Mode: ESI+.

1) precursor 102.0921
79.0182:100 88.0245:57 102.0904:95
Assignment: Ion formula probably C5H12NO+. Much of the strong signal is not assigned to this ion. Eluted at 0.6 min.

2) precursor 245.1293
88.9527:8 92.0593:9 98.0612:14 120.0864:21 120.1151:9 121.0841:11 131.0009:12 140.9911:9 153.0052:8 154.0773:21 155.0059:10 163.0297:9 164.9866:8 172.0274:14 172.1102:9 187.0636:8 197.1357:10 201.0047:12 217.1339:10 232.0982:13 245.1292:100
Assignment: Composition C14H17N2O2+; not identified further. This scan alone may not settle the call. Eluted at 1.2 min.

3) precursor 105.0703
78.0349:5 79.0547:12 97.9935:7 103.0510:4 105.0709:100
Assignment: Ion formula probably C8H9+. Eluted at 1.8 min.

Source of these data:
Source given for the study: Homo sapiens
Instrument: maXis
Setting: aerobic
Material: culture supernatant
Extract: SPE, 100% methanol elution
Strain: Lactobacillus crispatus EX533959VC06
Medium: brain heart infusion broth
Method: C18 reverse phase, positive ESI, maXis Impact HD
Project: HMP cultures full set
